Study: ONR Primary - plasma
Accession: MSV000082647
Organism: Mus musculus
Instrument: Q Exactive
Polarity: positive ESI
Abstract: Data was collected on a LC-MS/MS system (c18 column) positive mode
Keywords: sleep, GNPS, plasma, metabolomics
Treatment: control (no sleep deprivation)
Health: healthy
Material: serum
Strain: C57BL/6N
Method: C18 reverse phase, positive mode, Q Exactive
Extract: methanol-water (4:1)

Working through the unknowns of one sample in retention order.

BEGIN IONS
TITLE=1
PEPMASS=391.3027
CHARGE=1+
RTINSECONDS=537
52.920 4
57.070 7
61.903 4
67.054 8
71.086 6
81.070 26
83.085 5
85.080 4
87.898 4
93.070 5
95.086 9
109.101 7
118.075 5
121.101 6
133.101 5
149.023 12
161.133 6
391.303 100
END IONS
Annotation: By mass alone: 161.133 C12H17+, 133.101 C10H13+, 121.101 C9H13+, 109.101 C8H13+, 95.086 C7H11+, 93.070 C7H9+, 83.085 C6H11+, 81.070 C6H9+, 71.086 C5H11+, 67.054 C5H7+, 57.070 C4H9+.

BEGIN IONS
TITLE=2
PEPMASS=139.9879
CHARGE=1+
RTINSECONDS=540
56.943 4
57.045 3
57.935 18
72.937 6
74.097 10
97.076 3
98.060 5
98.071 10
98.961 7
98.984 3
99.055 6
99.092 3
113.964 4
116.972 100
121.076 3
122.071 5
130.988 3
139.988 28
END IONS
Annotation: Likely nickel adduct ion: NiC4H6N2+. Estimated probability 0.60.

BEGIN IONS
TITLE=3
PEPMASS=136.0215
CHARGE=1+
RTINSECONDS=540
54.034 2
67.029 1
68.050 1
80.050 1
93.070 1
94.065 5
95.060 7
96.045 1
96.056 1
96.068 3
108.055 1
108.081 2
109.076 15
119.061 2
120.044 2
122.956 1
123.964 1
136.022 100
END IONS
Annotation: Best ion formula, uncertain: C7H6NS+. This spectrum alone may not be enough to confirm it.

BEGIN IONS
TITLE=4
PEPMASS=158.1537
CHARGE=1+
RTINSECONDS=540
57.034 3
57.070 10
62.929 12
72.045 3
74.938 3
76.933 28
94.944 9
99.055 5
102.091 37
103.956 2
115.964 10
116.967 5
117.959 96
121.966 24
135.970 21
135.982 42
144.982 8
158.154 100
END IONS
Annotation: Ion C9H20NO+, likely [M+H]+ of C9H19NO; structure open.

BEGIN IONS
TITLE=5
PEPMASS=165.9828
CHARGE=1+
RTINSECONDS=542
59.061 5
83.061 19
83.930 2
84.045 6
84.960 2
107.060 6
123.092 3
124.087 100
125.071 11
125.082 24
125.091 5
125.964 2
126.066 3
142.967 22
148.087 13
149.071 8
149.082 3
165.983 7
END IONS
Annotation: Unassigned.

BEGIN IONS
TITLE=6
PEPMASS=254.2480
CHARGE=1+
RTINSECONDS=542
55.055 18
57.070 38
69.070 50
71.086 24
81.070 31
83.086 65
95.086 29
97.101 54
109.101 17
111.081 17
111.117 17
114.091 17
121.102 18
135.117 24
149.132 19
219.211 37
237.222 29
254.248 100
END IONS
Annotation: Ion C16H32NO+, likely [M+H]+ of C16H31NO; structure open. Likely class: Fatty Acyls. Estimated probability 0.75.
Assigned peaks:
  55.055 = C4H7+ (loss of C12H25NO)
  57.070 = C4H9+ (loss of C12H23NO)
  69.070 = C5H9+ (loss of C11H23NO)
  71.086 = C5H11+ (loss of C11H21NO)
  81.070 = C6H9+ (loss of C10H23NO)
  83.086 = C6H11+ (loss of C10H21NO)
  95.086 = C7H11+ (loss of C9H21NO)
  97.101 = C7H13+ (loss of C9H19NO)
  109.101 = C8H13+ (loss of C8H19NO)
  111.081 = C7H11O+ (loss of C9H21N)
  111.117 = C8H15+ (loss of C8H17NO)
  114.091 = C6H12NO+ (loss of C10H20)
  121.102 = C9H13+ (loss of C7H19NO)
  135.117 = C10H15+ (loss of C6H17NO)
  219.211 = C16H27+ (loss of H2O + NH3)
  237.222 = C16H29O+ (loss of NH3)
  254.248 = precursor

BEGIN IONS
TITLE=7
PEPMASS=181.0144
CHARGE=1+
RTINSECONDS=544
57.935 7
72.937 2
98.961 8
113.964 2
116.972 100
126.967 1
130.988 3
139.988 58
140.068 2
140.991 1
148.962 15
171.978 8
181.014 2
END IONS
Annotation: Likely inorganic or metal-containing ion. Estimated probability 0.80.

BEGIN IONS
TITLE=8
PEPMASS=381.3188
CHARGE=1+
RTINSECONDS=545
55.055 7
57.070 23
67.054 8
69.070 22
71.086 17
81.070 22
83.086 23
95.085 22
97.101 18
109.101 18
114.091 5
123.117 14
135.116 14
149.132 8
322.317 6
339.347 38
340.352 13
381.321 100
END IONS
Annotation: By mass alone: 149.132 C11H17+, 135.116 C10H15+, 123.117 C9H15+, 114.091 C6H12NO+, 109.101 C8H13+, 97.101 C7H13+, 95.085 C7H11+, 83.086 C6H11+, 81.070 C6H9+, 71.086 C5H11+, 69.070 C5H9+, 67.054 C5H7+, 57.070 C4H9+, 55.055 C4H7+.

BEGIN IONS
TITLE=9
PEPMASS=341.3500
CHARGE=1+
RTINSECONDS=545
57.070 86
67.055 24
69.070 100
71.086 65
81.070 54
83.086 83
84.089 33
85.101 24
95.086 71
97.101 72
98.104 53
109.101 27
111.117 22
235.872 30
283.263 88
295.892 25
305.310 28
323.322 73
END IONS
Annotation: By mass alone: 111.117 C8H15+, 109.101 C8H13+, 97.101 C7H13+, 95.086 C7H11+, 85.101 C6H13+, 83.086 C6H11+, 81.070 C6H9+, 71.086 C5H11+, 69.070 C5H9+, 67.055 C5H7+, 57.070 C4H9+.

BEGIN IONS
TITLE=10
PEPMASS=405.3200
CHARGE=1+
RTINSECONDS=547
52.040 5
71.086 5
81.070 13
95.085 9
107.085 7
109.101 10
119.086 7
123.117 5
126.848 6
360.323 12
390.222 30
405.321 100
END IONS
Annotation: By mass alone: 123.117 C9H15+, 119.086 C9H11+, 109.101 C8H13+, 107.085 C8H11+, 95.085 C7H11+, 81.070 C6H9+, 71.086 C5H11+.

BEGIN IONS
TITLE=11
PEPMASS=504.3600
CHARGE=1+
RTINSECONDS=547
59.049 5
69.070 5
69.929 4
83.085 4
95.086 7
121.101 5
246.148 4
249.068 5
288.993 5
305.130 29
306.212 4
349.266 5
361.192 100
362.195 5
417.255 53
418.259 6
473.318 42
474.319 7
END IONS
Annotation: Losses from the precursor: CH5N to 473.318. By mass alone: 95.086 C7H11+, 69.070 C5H9+. Tentative formulas, best first: C30H51NO3P+ (score 0.20, explains 81%).

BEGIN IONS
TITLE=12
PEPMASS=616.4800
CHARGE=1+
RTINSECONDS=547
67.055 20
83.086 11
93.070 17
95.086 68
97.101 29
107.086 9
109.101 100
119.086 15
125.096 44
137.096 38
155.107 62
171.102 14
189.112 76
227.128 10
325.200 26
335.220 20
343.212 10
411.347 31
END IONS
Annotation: Best ion formula, uncertain: C34H66NO8+.
Assigned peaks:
  67.055 = C5H7+
  83.086 = C6H11+
  93.070 = C7H9+
  95.086 = C7H11+
  97.101 = C7H13+
  107.086 = C8H11+
  109.101 = C8H13+
  119.086 = C9H11+
  125.096 = C8H13O+
  137.096 = C9H13O+
  155.107 = C9H15O2+
  171.102 = C9H15O3+
  189.112 = C9H17O4+
  227.128 = C12H19O4+
  325.200 = C18H29O5+
  343.212 = C18H31O6+
  411.347 = C25H47O4+

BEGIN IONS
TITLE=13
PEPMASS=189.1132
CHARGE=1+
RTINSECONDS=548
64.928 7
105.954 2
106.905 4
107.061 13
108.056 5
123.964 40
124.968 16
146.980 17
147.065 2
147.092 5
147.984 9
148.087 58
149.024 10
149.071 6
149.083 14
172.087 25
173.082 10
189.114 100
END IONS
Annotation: The ion is C10H13N4+. A better scan would help confirm this. Estimated probability 0.98.
Assigned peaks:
  107.061 = C6H7N2+ (loss of C4H6N2)
  108.056 = C5H6N3+ (loss of C5H7N)
  147.092 = C9H11N2+ (loss of CH2N2)
  148.087 = C8H10N3+ (loss of C2H3N)
  149.083 = C7H9N4+ (loss of C3H4)
  172.087 = C10H10N3+ (loss of NH3)
  173.082 = C9H9N4+ (loss of CH4)
  189.114 = precursor

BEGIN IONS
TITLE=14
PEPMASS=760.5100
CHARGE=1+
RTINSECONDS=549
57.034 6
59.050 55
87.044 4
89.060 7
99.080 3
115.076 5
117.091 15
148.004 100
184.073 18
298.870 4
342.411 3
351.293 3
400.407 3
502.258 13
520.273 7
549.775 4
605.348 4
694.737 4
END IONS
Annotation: By mass alone: 117.091 C6H13O2+, 89.060 C4H9O2+, 59.050 C3H7O+, 57.034 C3H5O+.

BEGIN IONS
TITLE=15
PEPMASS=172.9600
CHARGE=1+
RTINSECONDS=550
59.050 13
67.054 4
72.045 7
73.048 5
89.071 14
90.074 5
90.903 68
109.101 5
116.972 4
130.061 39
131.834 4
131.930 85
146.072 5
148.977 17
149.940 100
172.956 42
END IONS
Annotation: Likely inorganic or metal-containing ion. A better scan would help confirm this. Estimated probability 0.78.
